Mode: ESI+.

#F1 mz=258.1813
INTENSE (above 33% of base peak) at m/z 114.055 [C5H8NO2+], 185.129 [C9H17N2O2+], 213.123 [C10H17N2O3+].
MODERATE (8-33%) at m/z 72.045 [C3H6NO+], 143.118 [C7H15N2O+], 171.113 [C8H15N2O2+].
FAINT (below 8%) at m/z 70.029 [C3H4NO+], 72.049, 91.112, 92.114, 95.924, 104.107 [C5H14NO+], 113.060, 151.075 [C9H11O2+], 163.811, 202.180.
Assignment: Likely formula C12H23N3O3 ([M+H]+, ion C12H24N3O3+). (p = 0.79). tR 1.3 min.

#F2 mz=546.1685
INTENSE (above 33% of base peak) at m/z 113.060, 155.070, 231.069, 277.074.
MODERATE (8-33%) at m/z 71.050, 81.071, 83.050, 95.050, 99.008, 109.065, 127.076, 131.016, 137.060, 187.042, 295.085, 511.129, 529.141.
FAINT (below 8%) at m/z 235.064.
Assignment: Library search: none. Candidate ion formulas, none certain: C19H32NO17+ 0.12. Precursor loses NH3 to 529.141. Small ions: 99.008 C4H3O3+, 83.050 C5H7O+, 81.071 C6H9+, 71.050 C4H7O+. tR 1.4 min.

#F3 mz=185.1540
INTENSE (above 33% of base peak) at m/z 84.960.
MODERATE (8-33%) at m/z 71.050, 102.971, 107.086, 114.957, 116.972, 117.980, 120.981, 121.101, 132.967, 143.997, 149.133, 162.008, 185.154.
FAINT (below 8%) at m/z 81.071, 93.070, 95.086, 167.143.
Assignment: Likely formula C11H20O2 ([M+H]+, ion C11H21O2+). Much of the strong signal is not assigned to this ion. tR 1.4 min.

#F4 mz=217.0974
INTENSE (above 33% of base peak) at m/z 72.045 [C3H6NO+], 100.040 [C4H6NO2+], 118.066 [C8H8N+], 157.076 [C10H9N2+], 175.087 [C10H11N2O+].
MODERATE (8-33%) at m/z 130.065 [C9H8N+], 155.070, 158.060 [C10H8NO+], 217.099 [C12H13N2O2+ precursor].
FAINT (below 8%) at m/z 101.060, 111.044, 129.055, 171.092 [C11H11N2+], 173.081, 192.816, 199.086 [C12H11N2O+].
Assignment: [M+H]+ of C12H12N2O2; best candidate, uncertain: N-Acetyl-beta-oxotryptamine, CC(=O)NCC(=O)c1c[nH]c2ccccc12. (p = 0.70). tR 1.4 min.
Structure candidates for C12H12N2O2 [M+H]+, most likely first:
  70% N-Acetyl-beta-oxotryptamine, CC(=O)NCC(=O)c1c[nH]c2ccccc12
  4% N-[(1S)-1-(1H-indol-3-yl)-2-oxoethyl]acetamide, CC(=O)NC(C=O)c1c[nH]c2ccccc12
  26% none of these

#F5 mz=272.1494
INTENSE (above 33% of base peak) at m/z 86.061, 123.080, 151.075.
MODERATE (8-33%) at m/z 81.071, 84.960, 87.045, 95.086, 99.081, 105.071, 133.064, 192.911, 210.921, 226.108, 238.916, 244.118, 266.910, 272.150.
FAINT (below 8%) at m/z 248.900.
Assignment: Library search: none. Candidate ion formulas, none certain: C13H22NO5+ 0.74. Under C13H22NO5+: fragment formulas: 244.118 C11H18NO5+, 226.108 C11H16NO4+, 151.075 C9H11O2+, 133.064 C9H9O+, 123.080 C8H11O+, 105.071 C8H9+, 99.081 C6H11O+, 95.086 C7H11+, 87.045 C4H7O2+, 86.061 C4H8NO+, 81.071 C6H9+. Precursor loses C2H4 to 244.118, C2H6O to 226.108. tR 1.4 min.

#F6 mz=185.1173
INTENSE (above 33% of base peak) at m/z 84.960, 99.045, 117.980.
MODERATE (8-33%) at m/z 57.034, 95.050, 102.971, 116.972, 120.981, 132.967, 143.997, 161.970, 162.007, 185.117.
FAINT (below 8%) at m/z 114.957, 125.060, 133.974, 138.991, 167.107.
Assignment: Tentative composition C10H17O3+. This spectrum alone may not be enough to confirm it. Much of the strong signal is not assigned to this ion. tR 1.5 min.

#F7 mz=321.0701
INTENSE (above 33% of base peak) at m/z 132.102 [C6H14NO2+], 321.070 [C13H18N2NaO2S2+ precursor].
FAINT (below 8%) at m/z 50.035, 70.066 [C4H8N+], 84.081, 88.076, 114.091 [C6H12NO+], 136.051, 164.045, 175.062, 203.053, 207.074, 231.124, 277.129.
Assignment: Likely formula C13H18N2O2S2 ([M+Na]+, ion C13H18N2NaO2S2+). Class: Benzothiazoles. This ion alone may not settle the call. (p = 0.88). tR 1.5 min.

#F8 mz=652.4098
INTENSE (above 33% of base peak) at m/z 89.060 [C4H9O2+], 133.086 [C6H13O3+].
MODERATE (8-33%) at m/z 87.044 [C4H7O2+], 177.112 [C8H17O4+], 635.381, 652.412 [C28H62NO15+ precursor].
FAINT (below 8%) at m/z 73.065, 107.070, 131.070 [C6H11O3+], 175.097, 221.137, 279.025, 283.173, 311.735, 425.873, 489.589.
Assignment: Likely HO-PEG14-OH, OCCOCCOCCOCCOCCOCCOCCOCCOCCOCCOCCOCCOCCOCCO (C28H58O15, [M+NH4]+). (p = 0.84). tR 1.6 min.
Structure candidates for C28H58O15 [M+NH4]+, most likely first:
  84% HO-PEG14-OH, OCCOCCOCCOCCOCCOCCOCCOCCOCCOCCOCCOCCOCCOCCO
  16% none of these

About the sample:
Species: Solanum tuberosum
MS platform: Orbitrap
This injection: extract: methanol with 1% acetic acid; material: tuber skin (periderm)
